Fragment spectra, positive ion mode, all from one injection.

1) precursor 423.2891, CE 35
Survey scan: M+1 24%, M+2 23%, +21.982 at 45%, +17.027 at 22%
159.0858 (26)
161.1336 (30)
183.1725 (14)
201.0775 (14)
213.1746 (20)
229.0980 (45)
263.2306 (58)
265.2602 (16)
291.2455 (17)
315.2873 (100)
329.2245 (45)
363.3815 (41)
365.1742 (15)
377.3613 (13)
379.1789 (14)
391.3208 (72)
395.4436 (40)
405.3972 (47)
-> Best ion formula, uncertain: C28H39O3+. This scan alone may not settle the call. Some main peaks are unassigned, so the spectrum may be mixed. Elutes at 103.1 min.

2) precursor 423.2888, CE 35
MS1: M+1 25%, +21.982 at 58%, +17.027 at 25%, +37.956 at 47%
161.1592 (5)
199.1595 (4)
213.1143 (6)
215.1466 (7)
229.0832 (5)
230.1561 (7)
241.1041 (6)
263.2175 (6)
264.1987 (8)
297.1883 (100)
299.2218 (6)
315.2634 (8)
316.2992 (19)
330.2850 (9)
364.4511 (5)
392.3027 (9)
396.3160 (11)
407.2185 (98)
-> Best ion formula, uncertain: C28H39O3+. This scan alone may not settle the call. Some main peaks are unassigned, so the spectrum may be mixed. Elutes at 103.2 min.

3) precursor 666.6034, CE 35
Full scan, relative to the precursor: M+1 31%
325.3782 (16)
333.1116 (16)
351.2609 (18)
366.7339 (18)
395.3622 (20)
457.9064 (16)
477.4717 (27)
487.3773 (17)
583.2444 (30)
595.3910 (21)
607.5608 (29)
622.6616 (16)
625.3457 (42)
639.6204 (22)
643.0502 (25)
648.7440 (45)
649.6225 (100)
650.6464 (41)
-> Best ion formula, uncertain: C41H80NO5+. This scan alone may not settle the call. Some main peaks are unassigned, so the spectrum may be mixed. Elutes at 103.0 min.

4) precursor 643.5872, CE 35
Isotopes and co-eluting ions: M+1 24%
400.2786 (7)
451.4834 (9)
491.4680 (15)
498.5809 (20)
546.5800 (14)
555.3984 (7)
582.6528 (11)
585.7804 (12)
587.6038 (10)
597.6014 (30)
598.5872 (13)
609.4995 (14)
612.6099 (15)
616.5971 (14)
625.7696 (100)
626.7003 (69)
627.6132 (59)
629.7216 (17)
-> Reads as inorganic or metal-containing ion. Elutes at 101.5 min.

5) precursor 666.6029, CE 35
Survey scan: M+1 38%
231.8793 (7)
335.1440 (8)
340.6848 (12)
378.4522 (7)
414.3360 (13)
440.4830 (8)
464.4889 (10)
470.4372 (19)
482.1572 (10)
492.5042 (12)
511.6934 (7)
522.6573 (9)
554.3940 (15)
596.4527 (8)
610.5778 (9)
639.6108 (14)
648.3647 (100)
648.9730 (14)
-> Best ion formula, uncertain: C41H80NO5+. Some main peaks are unassigned, so the spectrum may be mixed. Elutes at 101.1 min.

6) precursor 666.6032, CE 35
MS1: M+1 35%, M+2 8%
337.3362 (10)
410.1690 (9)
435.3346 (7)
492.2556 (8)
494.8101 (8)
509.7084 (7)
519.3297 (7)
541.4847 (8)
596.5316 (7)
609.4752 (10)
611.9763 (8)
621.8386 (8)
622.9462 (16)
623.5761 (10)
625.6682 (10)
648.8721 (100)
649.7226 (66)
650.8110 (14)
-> Best ion formula, uncertain: C41H80NO5+. This scan alone may not settle the call. Some main peaks are unassigned, so the spectrum may be mixed. Elutes at 103.0 min.

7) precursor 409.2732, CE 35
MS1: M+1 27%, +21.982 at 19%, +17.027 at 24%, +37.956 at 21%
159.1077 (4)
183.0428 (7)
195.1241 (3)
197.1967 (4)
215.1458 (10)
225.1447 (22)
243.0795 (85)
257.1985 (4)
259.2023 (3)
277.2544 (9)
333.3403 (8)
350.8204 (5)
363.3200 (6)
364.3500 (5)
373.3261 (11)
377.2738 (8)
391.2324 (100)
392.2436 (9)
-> Best ion formula, uncertain: C27H37O3+. This scan alone may not settle the call. Some main peaks are unassigned, so the spectrum may be mixed. Elutes at 101.3 min.

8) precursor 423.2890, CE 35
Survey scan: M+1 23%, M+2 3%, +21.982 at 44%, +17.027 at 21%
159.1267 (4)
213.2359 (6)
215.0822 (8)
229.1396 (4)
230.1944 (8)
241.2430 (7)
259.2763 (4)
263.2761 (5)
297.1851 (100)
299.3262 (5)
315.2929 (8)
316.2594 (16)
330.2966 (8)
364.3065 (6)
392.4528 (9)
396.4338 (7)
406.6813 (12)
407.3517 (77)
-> Best ion formula, uncertain: C28H39O3+. Some main peaks are unassigned, so the spectrum may be mixed. Elutes at 103.2 min.

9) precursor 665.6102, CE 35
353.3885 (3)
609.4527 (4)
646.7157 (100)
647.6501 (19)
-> Reads as inorganic or metal-containing ion. Elutes at 102.6 min.

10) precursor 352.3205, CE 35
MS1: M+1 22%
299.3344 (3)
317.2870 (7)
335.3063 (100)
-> Composition C22H42NO2+; not identified further. This scan alone may not settle the call. Some main peaks are unassigned, so the spectrum may be mixed. Elutes at 102.5 min.

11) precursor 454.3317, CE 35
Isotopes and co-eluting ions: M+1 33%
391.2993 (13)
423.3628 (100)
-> Best ion formula, uncertain: C29H44NO3+. Some main peaks are unassigned, so the spectrum may be mixed. Elutes at 103.1 min.

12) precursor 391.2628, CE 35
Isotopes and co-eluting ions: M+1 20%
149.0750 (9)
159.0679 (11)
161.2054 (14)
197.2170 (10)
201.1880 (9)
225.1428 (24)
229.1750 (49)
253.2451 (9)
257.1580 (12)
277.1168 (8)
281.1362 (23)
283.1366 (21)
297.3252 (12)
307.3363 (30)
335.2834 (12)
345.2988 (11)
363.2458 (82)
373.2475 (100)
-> Best ion formula, uncertain: C27H35O2+. This ion alone may not settle the call. Some main peaks are unassigned, so the spectrum may be mixed. Elutes at 101.3 min.

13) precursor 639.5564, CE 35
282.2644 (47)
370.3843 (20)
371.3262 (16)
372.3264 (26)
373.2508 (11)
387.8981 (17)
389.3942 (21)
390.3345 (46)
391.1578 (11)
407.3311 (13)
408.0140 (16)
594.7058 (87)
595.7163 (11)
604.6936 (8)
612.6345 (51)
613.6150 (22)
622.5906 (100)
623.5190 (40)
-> Best ion formula, uncertain: C39H75O6+. This scan alone may not settle the call. Some main peaks are unassigned, so the spectrum may be mixed. Elutes at 102.2 min.

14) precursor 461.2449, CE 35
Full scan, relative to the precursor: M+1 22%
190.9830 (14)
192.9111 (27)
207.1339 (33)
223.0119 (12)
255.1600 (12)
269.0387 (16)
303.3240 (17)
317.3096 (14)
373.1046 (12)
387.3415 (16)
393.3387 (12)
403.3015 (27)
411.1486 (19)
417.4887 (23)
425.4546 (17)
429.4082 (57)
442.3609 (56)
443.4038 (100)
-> Best ion formula, uncertain: C28H38KO3+. This ion alone may not settle the call. Some main peaks are unassigned, so the spectrum may be mixed. Elutes at 103.2 min.

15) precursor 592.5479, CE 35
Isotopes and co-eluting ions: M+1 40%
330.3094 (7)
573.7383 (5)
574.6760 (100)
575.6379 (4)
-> Reads as inorganic or metal-containing ion. Elutes at 101.2 min.

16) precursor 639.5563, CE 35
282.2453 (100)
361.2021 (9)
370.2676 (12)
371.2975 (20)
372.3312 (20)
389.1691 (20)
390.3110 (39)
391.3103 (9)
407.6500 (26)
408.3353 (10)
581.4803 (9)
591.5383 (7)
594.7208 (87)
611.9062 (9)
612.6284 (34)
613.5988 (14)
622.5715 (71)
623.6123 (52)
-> Best ion formula, uncertain: C39H75O6+. This scan alone may not settle the call. Some main peaks are unassigned, so the spectrum may be mixed. Elutes at 102.2 min.

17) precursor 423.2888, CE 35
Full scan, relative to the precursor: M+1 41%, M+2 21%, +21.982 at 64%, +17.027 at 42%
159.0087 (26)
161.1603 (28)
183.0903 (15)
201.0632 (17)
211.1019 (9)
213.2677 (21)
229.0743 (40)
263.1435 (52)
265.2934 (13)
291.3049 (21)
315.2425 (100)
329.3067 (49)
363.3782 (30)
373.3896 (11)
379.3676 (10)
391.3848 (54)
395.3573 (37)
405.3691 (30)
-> Best ion formula, uncertain: C28H39O3+. This scan alone may not settle the call. Some main peaks are unassigned, so the spectrum may be mixed. Elutes at 103.1 min.

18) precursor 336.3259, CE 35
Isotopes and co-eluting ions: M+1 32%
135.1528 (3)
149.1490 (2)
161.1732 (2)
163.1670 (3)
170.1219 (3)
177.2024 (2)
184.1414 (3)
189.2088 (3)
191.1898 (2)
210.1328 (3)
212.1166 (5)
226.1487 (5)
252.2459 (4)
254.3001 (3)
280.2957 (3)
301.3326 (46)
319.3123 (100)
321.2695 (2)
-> Best ion formula, uncertain: C22H42NO+. This scan alone may not settle the call. Some main peaks are unassigned, so the spectrum may be mixed. Elutes at 101.5 min.

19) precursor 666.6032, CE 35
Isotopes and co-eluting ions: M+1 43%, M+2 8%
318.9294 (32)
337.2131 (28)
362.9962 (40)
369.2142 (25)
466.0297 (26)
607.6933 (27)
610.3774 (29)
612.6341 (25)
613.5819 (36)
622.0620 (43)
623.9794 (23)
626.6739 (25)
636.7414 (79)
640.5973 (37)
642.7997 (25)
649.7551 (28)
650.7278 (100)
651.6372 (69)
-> Reads as inorganic or metal-containing ion. Elutes at 102.1 min.

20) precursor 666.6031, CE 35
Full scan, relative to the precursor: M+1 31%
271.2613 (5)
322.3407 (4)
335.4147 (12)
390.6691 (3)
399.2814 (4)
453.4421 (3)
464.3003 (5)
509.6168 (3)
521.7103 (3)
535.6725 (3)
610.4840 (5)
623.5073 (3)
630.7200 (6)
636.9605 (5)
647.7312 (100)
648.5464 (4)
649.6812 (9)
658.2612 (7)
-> Best ion formula, uncertain: C41H80NO5+. This scan alone may not settle the call. Some main peaks are unassigned, so the spectrum may be mixed. Elutes at 102.8 min.

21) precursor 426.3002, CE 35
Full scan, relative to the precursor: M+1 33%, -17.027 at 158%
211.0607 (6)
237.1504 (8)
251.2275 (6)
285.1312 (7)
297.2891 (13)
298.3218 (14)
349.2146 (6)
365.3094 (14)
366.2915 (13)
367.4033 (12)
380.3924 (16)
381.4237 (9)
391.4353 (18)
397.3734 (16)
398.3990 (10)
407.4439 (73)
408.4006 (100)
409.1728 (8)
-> Best ion formula, uncertain: C27H40NO3+. Some main peaks are unassigned, so the spectrum may be mixed. Elutes at 101.5 min.

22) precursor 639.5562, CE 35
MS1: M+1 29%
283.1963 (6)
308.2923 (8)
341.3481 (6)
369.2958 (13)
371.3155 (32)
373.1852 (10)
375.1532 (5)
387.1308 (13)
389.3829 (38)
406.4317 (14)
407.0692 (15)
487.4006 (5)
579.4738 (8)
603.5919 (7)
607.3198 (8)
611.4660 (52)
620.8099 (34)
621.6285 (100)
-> Best ion formula, uncertain: C39H75O6+. This scan alone may not settle the call. Some main peaks are unassigned, so the spectrum may be mixed. Elutes at 102.3 min.

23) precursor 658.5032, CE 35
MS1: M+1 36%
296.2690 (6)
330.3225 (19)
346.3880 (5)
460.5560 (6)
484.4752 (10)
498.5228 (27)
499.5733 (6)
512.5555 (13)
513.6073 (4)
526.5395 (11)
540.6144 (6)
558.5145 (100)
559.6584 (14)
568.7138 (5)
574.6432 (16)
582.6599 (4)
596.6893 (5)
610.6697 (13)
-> Reads as inorganic or metal-containing ion. Elutes at 101.7 min.

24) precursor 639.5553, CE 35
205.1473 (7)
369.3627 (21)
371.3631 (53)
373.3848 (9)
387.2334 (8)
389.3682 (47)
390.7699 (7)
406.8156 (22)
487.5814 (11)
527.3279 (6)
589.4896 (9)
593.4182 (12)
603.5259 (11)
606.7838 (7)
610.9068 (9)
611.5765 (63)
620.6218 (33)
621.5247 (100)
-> Best ion formula, uncertain: C39H75O6+. This scan alone may not settle the call. Some main peaks are unassigned, so the spectrum may be mixed. Elutes at 102.3 min.

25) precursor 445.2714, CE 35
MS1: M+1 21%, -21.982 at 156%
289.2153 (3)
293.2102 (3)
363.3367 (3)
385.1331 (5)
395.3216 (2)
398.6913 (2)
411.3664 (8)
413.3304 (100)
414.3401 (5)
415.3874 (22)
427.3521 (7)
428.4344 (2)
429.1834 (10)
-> Best ion formula, uncertain: C28H38NaO3+. This ion alone may not settle the call. Some main peaks are unassigned, so the spectrum may be mixed. Elutes at 103.1 min.

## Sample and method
Listed for the study as a whole: Petroselinum crispum, blank sample
Acquired on: LTQ-FT (Thermo Fisher Scientific)
Run details: tissue: root; organism: Petroselinum crispum; cultivar: Paramount; treatment: cultivation shelf grown
Dataset: LC-MS analysis of parsley
Accession: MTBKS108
